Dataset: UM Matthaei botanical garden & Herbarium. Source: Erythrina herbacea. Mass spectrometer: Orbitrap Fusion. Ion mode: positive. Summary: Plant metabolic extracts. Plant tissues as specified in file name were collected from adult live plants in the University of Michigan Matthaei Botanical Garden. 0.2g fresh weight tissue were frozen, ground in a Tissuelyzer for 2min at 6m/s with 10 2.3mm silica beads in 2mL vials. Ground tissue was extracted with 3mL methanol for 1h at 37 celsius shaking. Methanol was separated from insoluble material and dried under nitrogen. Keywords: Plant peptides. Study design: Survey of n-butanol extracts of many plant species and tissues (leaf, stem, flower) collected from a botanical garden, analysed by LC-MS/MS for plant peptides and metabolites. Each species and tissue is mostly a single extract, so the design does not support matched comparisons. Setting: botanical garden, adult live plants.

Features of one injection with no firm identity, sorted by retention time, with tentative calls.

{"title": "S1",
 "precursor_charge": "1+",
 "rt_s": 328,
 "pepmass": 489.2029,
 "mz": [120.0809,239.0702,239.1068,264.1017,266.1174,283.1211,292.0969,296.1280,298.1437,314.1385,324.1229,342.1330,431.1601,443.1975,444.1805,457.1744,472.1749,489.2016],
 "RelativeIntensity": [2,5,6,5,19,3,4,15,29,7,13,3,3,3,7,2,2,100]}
Precursor loses CH2O2 to 443.1975. Low-mass fragments fit 120.0809 C8H10N+. Candidate ion formulas, none certain: C28H29N2O6+, score 0.20. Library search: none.

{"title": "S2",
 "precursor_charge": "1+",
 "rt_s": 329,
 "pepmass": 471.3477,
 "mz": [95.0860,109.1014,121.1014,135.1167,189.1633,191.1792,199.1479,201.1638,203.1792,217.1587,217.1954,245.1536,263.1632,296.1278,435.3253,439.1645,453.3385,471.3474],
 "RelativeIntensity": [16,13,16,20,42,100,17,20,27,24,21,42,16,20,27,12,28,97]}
C30H47O4+; most likely C30H46O4 as [M+H]+. No structure assigned. Likely class: Prenol lipids.
Annotated peaks: 95.0860 = C7H11+; 109.1014 = C8H13+; 121.1014 = C9H13+; 135.1167 = C10H15+; 189.1633 = C14H21+; 191.1792 = C14H23+; 199.1479 = C15H19+; 201.1638 = C15H21+; 203.1792 = C15H23+; 217.1587 = C15H21O+; 217.1954 = C16H25+; 245.1536 = C16H21O2+; 435.3253 = C30H43O2+ (loss of 2 H2O); 471.3474 = precursor

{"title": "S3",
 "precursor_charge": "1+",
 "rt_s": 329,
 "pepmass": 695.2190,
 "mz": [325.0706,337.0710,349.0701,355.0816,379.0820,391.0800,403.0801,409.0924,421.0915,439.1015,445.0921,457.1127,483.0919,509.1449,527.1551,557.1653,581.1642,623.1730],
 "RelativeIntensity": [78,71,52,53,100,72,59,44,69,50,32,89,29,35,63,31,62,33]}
C32H39O17+; most likely C32H38O17 as [M+H]+. No structure assigned.
Annotated peaks: 325.0706 = C18H13O6+; 337.0710 = C19H13O6+; 349.0701 = C20H13O6+; 355.0816 = C19H15O7+; 379.0820 = C21H15O7+; 409.0924 = C22H17O8+; 439.1015 = C23H19O9+; 457.1127 = C23H21O10+; 527.1551 = C27H27O11+; 557.1653 = C28H29O12+; 581.1642 = C30H29O12+

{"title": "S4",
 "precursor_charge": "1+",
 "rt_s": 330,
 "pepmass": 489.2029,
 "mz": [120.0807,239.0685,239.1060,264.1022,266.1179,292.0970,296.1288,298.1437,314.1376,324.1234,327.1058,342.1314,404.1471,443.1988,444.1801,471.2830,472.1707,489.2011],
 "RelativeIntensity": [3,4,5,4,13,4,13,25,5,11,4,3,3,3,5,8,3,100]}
Precursor loses CH2O2 to 443.1988. Low-mass fragments fit 120.0807 C8H10N+. Candidate ion formulas, none certain: C23H34N2NaO6S+, score 0.14. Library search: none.

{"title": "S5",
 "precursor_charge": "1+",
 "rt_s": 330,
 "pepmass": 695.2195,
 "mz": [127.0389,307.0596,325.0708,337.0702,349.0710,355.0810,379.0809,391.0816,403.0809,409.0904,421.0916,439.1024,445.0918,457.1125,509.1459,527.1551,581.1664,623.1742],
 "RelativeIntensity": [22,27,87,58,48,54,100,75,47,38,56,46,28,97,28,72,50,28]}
C32H39O17+; most likely C32H38O17 as [M+H]+. No structure assigned.
Annotated peaks: 127.0389 = C6H7O3+; 307.0596 = C18H11O5+; 325.0708 = C18H13O6+; 337.0702 = C19H13O6+; 349.0710 = C20H13O6+; 355.0810 = C19H15O7+; 379.0809 = C21H15O7+; 439.1024 = C23H19O9+; 457.1125 = C23H21O10+; 527.1551 = C27H27O11+; 581.1664 = C30H29O12+

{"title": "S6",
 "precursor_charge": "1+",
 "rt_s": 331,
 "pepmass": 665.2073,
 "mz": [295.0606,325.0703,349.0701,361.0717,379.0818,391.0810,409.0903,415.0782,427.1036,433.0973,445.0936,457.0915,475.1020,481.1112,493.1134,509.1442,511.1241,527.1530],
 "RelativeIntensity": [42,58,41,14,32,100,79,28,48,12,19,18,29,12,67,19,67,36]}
C31H37O16+; most likely C31H36O16 as [M+H]+. No structure assigned.

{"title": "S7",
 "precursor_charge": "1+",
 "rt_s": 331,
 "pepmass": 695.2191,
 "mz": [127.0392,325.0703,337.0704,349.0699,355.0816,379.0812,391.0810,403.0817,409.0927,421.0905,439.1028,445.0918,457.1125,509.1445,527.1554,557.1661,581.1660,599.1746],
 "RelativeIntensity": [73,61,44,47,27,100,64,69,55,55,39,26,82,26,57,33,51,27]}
C32H39O17+; most likely C32H38O17 as [M+H]+. No structure assigned.
Annotated peaks: 127.0392 = C6H7O3+; 325.0703 = C18H13O6+; 337.0704 = C19H13O6+; 355.0816 = C19H15O7+; 379.0812 = C21H15O7+; 409.0927 = C22H17O8+; 439.1028 = C23H19O9+; 457.1125 = C23H21O10+; 527.1554 = C27H27O11+; 557.1661 = C28H29O12+; 581.1660 = C30H29O12+

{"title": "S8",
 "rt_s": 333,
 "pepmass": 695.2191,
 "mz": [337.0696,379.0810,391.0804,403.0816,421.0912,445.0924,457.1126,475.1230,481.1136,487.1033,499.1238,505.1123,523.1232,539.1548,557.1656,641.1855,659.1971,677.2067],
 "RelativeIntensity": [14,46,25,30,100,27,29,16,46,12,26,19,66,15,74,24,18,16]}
C32H39O17+; most likely C32H38O17 as [M+H]+. No structure assigned. Some main peaks are unassigned, so the spectrum may be mixed.

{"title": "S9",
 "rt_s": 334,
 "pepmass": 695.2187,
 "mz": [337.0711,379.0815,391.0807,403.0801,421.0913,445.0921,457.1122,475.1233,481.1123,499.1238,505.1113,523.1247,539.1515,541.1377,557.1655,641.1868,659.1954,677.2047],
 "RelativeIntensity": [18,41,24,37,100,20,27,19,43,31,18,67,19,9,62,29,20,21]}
C32H39O17+; most likely C32H38O17 as [M+H]+. No structure assigned.

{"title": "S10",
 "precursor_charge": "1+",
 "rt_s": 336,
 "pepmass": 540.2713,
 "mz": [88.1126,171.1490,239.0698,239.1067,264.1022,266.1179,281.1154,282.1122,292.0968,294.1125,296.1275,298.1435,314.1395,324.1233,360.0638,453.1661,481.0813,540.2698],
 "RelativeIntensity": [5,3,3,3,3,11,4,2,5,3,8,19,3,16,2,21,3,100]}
Low-mass fragments fit 171.1490 C9H19N2O+, 88.1126 C5H14N+. No formula scored well. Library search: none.

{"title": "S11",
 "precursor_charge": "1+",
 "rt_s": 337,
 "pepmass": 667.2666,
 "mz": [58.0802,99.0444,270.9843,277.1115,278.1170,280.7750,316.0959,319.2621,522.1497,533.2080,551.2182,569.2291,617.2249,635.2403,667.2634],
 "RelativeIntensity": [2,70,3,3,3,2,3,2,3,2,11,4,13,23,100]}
Precursor loses CH4O to 635.2403. Low-mass fragments fit 99.0444 C5H7O2+. No formula scored well. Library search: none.

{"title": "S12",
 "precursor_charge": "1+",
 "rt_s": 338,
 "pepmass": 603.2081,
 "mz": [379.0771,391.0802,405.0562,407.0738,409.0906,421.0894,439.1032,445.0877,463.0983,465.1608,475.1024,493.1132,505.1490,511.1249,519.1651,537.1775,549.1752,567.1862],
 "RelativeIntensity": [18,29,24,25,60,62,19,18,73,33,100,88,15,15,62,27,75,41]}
Best ion formula, uncertain: C30H35O13+. A better scan would help confirm this. Some main peaks are unassigned, so the spectrum may be mixed.

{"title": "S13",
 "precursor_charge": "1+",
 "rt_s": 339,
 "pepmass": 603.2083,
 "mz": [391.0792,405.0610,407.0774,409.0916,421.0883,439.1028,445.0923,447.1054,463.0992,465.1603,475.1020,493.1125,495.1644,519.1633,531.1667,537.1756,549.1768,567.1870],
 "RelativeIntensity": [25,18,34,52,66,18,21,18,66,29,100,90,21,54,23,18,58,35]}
Best ion formula, uncertain: C30H35O13+. A better scan would help confirm this. Some main peaks are unassigned, so the spectrum may be mixed.

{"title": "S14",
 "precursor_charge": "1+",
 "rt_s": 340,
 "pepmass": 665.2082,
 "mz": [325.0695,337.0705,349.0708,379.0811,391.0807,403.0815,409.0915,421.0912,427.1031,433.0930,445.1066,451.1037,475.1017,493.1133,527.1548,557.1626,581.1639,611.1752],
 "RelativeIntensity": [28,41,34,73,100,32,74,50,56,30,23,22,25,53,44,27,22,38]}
C31H37O16+; most likely C31H36O16 as [M+H]+. No structure assigned.

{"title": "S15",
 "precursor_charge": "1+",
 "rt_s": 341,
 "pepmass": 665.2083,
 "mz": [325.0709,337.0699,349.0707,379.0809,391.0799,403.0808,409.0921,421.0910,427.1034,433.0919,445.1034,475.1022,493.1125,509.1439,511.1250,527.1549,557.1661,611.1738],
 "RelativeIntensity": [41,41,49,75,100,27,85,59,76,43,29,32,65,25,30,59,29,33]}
C31H37O16+; most likely C31H36O16 as [M+H]+. No structure assigned.
